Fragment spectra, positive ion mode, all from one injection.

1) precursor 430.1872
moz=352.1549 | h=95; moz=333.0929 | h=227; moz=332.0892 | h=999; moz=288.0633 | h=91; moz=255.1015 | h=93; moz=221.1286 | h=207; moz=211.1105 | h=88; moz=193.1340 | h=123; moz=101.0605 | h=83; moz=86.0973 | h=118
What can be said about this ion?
Reads as calcium adduct ion (CaC17H32N3O7+). Eluted at 4.7 min.

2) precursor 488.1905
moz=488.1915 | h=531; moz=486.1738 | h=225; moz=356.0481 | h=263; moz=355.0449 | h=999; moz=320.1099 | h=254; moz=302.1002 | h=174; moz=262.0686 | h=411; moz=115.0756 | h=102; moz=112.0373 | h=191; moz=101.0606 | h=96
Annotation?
Fragments with one fitting formula: 101.0606 C5H9O2+. No formula scored well. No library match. Eluted at 4.7 min.

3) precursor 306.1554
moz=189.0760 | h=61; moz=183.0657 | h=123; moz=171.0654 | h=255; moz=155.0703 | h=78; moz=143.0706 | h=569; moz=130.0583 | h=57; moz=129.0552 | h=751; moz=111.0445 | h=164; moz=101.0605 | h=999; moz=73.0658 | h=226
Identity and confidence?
Tentative composition C13H24NO7+. Eluted at 4.7 min.
Peaks: 73.0658 = C4H9O+; 101.0605 = C5H9O2+; 111.0445 = C6H7O2+; 129.0552 = C6H9O3+; 143.0706 = C7H11O3+; 155.0703 = C8H11O3+; 171.0654 = C8H11O4+; 189.0760 = C8H13O5+

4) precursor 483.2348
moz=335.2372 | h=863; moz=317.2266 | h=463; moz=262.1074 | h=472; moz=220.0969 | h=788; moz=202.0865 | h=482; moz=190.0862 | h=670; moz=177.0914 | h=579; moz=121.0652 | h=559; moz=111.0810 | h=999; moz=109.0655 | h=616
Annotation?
Fragments with one fitting formula: 111.0810 C7H11O+, 109.0655 C7H9O+. No formula scored well. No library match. Eluted at 4.7 min.

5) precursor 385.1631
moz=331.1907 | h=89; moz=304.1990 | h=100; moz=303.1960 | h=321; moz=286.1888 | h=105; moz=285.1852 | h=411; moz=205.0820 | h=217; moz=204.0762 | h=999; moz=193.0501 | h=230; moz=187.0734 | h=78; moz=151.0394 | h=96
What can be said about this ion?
Tentative composition C20H26NaO6+. A better scan would help confirm this. Eluted at 4.7 min.
Peaks: 151.0394 = C8H7O3+; 187.0734 = C10H12NaO2+; 193.0501 = C10H9O4+; 204.0762 = C10H13NaO3+•

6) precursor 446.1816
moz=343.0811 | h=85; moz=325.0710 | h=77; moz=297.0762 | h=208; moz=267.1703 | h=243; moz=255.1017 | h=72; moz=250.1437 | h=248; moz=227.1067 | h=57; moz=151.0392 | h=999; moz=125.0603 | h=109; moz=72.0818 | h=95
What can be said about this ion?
Tentative composition C23H28NO8+. A better scan would help confirm this. Eluted at 4.8 min.
Peaks: 72.0818 = C4H10N+; 125.0603 = C7H9O2+; 151.0392 = C8H7O3+; 227.1067 = C15H15O2+; 250.1437 = C14H20NO3+; 255.1017 = C16H15O3+; 297.0762 = C17H13O5+; 343.0811 = C18H15O7+

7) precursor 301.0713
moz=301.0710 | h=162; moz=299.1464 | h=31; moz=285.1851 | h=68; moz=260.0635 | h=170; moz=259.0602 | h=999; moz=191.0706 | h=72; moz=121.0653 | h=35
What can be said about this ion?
Tentative composition C16H13O6+. Eluted at 4.8 min.
Peaks: 259.0602 = C14H11O5+; 301.0710 = C16H13O6+ precursor

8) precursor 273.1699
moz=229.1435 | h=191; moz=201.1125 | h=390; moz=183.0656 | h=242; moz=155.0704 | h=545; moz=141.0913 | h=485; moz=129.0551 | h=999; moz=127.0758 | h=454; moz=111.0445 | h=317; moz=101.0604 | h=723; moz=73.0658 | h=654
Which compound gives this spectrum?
Formula candidates: C14H25O5+ (95% of fragment height). The first would be C14H24O5 as [M+H]+. If C14H25O5+: assigned ions: 229.1435 C12H21O4+, 201.1125 C10H17O4+, 155.0704 C8H11O3+, 141.0913 C8H13O2+, 129.0551 C6H9O3+, 127.0758 C7H11O2+, 111.0445 C6H7O2+, 101.0604 C5H9O2+, 73.0658 C4H9O+. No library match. Eluted at 4.8 min.

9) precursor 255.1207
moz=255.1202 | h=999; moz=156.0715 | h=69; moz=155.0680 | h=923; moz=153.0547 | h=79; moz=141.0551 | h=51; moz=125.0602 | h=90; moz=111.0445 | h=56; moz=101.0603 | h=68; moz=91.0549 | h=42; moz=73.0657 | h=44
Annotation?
Fragments with one fitting formula: 101.0603 C5H9O2+. No formula scored well. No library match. Eluted at 4.8 min.

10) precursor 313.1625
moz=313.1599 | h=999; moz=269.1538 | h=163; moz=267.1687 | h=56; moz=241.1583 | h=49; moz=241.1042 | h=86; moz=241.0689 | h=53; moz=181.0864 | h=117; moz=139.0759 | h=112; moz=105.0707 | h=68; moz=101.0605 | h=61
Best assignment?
Fragments with one fitting formula: 105.0707 C8H9+, 101.0605 C5H9O2+. No formula scored well. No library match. Eluted at 4.8 min.

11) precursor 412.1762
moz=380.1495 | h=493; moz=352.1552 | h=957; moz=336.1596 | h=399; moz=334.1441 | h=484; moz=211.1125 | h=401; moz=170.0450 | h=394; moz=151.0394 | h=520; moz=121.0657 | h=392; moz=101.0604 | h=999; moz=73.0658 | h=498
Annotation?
Neutral losses: C2H4O2 to 352.1552. Formula candidates: C23H26NO6+ (96% of fragment height). The first would be C23H25NO6 as [M+H]+. If C23H26NO6+: main product ions: 380.1495 C22H22NO5+, 352.1552 C21H22NO4+, 336.1596 C21H22NO3+, 334.1441 C21H20NO3+, 211.1125 C15H15O+, 170.0450 C7H8NO4+, 151.0394 C8H7O3+, 101.0604 C5H9O2+, 73.0658 C4H9O+. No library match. Eluted at 4.8 min.

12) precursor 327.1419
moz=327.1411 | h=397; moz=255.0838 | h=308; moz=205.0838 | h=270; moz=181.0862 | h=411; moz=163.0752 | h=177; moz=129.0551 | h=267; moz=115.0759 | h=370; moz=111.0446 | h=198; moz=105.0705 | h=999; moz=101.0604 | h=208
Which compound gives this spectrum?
Fragments with one fitting formula: 129.0551 C6H9O3+, 115.0759 C6H11O2+, 111.0446 C6H7O2+, 105.0705 C8H9+, 101.0604 C5H9O2+. No formula scored well. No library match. Eluted at 4.8 min.

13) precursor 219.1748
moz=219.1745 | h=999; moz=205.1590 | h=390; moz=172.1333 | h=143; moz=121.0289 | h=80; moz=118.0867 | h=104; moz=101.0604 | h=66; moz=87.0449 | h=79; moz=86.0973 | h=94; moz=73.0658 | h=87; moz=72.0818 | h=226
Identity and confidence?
Fragments with one fitting formula: 73.0658 C4H9O+. No formula scored well. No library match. Eluted at 4.9 min.

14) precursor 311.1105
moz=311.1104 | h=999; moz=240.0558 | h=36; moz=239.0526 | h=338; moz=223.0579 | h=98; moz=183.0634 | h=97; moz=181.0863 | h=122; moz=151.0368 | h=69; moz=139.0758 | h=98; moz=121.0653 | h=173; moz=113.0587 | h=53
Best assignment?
Tentative composition C13H20NaO7+. The call may need more than this one scan. Eluted at 4.9 min.
Peaks: 139.0758 = C8H11O2+; 151.0368 = C6H8NaO3+; 181.0863 = C10H13O3+; 183.0634 = C7H12NaO4+; 223.0579 = C9H12NaO5+; 239.0526 = C9H12NaO6+; 311.1104 = C13H20NaO7+ precursor

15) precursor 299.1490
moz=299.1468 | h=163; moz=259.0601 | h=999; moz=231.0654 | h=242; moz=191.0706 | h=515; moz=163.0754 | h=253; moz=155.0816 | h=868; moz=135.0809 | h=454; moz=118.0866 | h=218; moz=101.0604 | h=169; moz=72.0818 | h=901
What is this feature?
Tentative composition C15H23O6+. This ion alone may not settle the call. Much of the strong signal is not assigned to this ion. Eluted at 4.9 min.

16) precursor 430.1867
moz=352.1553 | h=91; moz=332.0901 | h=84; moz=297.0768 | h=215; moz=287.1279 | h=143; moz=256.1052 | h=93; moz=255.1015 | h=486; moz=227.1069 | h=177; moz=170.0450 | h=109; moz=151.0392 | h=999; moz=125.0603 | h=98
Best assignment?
Reads as calcium adduct ion (CaC17H32N3O7+). Eluted at 4.9 min.

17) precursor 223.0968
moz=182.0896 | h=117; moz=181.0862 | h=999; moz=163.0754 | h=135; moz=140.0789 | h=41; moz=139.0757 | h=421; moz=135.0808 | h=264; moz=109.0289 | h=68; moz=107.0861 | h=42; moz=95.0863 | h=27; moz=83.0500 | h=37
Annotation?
Ion C12H15O4+, likely [M+H]+ of C12H14O4; structure open. Eluted at 4.9 min.
Peaks: 107.0861 = C8H11+; 109.0289 = C6H5O2+; 139.0757 = C8H11O2+; 163.0754 = C10H11O2+; 181.0862 = C10H13O3+

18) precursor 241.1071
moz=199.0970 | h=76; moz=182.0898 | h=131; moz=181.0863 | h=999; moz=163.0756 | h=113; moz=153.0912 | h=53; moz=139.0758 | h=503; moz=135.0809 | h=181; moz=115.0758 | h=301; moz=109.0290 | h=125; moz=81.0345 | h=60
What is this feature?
Tentative composition C12H17O5+. Eluted at 4.9 min.
Peaks: 81.0345 = C5H5O+; 109.0290 = C6H5O2+; 115.0758 = C6H11O2+; 139.0758 = C8H11O2+; 153.0912 = C9H13O2+; 163.0756 = C10H11O2+; 181.0863 = C10H13O3+; 199.0970 = C10H15O4+

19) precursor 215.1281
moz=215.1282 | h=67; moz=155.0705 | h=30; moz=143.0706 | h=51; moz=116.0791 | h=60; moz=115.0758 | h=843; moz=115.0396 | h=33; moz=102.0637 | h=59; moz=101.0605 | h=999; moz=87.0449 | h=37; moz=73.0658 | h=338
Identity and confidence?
Tentative composition C11H19O4+. Eluted at 5.0 min.
Peaks: 73.0658 = C4H9O+; 101.0605 = C5H9O2+; 115.0758 = C6H11O2+; 143.0706 = C7H11O3+; 215.1282 = C11H19O4+ precursor

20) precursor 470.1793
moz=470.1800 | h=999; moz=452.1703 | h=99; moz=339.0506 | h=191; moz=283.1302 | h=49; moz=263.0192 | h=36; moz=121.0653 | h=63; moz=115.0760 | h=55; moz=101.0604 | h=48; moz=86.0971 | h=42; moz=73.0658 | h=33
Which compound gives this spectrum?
Neutral losses: H2O to 452.1703. Formula candidates: C25H28NO8+ (74% of fragment height). The first would be C25H27NO8 as [M+H]+. If C25H28NO8+: fragment formulas: 452.1703 C25H26NO7+, 339.0506 C18H11O7+, 263.0192 C12H7O7+, 115.0760 C6H11O2+, 101.0604 C5H9O2+, 86.0971 C5H12N+, 73.0658 C4H9O+. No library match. Eluted at 5.1 min.

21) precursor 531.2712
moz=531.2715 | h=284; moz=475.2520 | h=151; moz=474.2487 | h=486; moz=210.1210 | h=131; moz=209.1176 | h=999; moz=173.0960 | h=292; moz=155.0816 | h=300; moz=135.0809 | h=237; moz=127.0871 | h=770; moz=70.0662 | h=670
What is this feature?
Fragments with one fitting formula: 127.0871 C6H11N2O+, 70.0662 C4H8N+. Formula candidates: C28H39N2O8+ (88% of fragment height). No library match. Eluted at 5.1 min.

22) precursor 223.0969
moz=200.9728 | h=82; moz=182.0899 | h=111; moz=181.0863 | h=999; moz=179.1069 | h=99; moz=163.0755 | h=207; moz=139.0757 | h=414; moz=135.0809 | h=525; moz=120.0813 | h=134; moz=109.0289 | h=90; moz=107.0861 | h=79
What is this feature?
Neutral losses: C2H2O to 181.0863, C2H4O2 to 163.0755. Formula candidates: C12H15O4+ (58% of fragment height). The first would be C12H14O4 as [M+H]+. If C12H15O4+: main product ions: 181.0863 C10H13O3+, 179.1069 C11H15O2+, 163.0755 C10H11O2+, 139.0757 C8H11O2+, 109.0289 C6H5O2+, 107.0861 C8H11+. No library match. Eluted at 5.1 min.

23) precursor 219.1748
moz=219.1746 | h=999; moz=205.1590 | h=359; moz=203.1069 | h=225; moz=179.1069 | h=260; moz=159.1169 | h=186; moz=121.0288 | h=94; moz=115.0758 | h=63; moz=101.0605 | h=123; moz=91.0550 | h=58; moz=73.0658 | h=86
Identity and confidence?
Tentative composition C15H23O+. Eluted at 5.1 min.
Peaks: 73.0658 = C4H9O+; 91.0550 = C7H7+; 159.1169 = C12H15+; 205.1590 = C14H21O+; 219.1746 = C15H23O+ precursor

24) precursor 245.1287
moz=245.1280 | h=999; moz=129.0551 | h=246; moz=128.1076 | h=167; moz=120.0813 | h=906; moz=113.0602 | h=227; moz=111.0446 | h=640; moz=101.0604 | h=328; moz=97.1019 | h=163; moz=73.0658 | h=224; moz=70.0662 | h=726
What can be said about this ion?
Likely cyclo(L-Phe-D-Pro), O=C1NC(Cc2ccccc2)C(=O)N2CCCC12 or a close isomer (C14H16N2O2, [M+H]+). Eluted at 5.1 min.
Peaks: 70.0662 = C4H8N+; 73.0658 = C4H9O+; 97.1019 = C7H13+; 101.0604 = C5H9O2+; 111.0446 = C6H7O2+; 113.0602 = C6H9O2+; 120.0813 = C8H10N+
Possible structures for C14H16N2O2 [M+H]+ (probability): cyclo(L-Phe-D-Pro), O=C1NC(Cc2ccccc2)C(=O)N2CCCC12, p=0.77; O=C1NC(=O)C(Cc2ccccc2)N2CCCC12, p=0.04; something else, p=0.19

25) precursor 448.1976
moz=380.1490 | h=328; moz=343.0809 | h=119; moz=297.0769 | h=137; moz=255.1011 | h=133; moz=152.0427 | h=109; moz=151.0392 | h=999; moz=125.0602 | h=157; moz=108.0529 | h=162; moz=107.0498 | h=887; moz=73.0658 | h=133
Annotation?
Fragments with one fitting formula: 125.0602 C7H9O2+, 107.0498 C7H7O+, 73.0658 C4H9O+. No formula scored well. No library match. Eluted at 5.1 min.

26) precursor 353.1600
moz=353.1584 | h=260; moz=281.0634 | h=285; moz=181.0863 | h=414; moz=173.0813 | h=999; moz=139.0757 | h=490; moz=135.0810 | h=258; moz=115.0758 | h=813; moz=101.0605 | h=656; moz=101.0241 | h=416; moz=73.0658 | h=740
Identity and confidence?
Fragments with one fitting formula: 115.0758 C6H11O2+, 101.0605 C5H9O2+, 101.0241 C4H5O3+, 73.0658 C4H9O+. No formula scored well. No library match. Eluted at 5.1 min.

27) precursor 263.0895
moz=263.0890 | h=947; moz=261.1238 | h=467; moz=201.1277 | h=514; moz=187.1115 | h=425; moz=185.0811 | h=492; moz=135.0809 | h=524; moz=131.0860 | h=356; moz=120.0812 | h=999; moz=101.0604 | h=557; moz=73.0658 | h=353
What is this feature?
Fragments with one fitting formula: 131.0860 C10H11+, 120.0812 C8H10N+, 101.0604 C5H9O2+, 73.0658 C4H9O+. No formula scored well. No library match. Eluted at 5.1 min.

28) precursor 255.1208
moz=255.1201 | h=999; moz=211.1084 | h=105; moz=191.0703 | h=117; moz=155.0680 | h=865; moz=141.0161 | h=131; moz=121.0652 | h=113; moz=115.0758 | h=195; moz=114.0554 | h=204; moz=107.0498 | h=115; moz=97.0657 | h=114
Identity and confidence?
Fragments with one fitting formula: 115.0758 C6H11O2+, 97.0657 C6H9O+. No formula scored well. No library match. Eluted at 5.2 min.

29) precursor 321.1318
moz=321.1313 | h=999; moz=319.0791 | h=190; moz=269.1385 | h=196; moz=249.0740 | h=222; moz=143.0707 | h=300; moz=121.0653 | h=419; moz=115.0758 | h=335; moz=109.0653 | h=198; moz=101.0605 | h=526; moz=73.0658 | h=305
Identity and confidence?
Fragments with one fitting formula: 115.0758 C6H11O2+, 109.0653 C7H9O+, 101.0605 C5H9O2+, 73.0658 C4H9O+. No formula scored well. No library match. Eluted at 5.2 min.

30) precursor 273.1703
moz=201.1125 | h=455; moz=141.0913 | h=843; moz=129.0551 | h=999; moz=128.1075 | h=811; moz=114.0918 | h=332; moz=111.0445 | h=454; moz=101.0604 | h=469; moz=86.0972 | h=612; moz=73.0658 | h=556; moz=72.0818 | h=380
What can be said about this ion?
Fragments with one fitting formula: 129.0551 C6H9O3+, 128.1075 C7H14NO+, 114.0918 C6H12NO+, 111.0445 C6H7O2+, 101.0604 C5H9O2+, 86.0972 C5H12N+, 73.0658 C4H9O+, 72.0818 C4H10N+. No formula scored well. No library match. Eluted at 5.2 min.

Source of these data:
Source: Fusarium fujikuroi
Mass spectrometer: Q Exactive
This injection: medium: low-nitrogen ICI medium (6 mM NH4NO3); treatment: conditioned medium of R. solanacearum GMI1000 (ralsolamycin producer); material: culture extract
Title: Fusarium
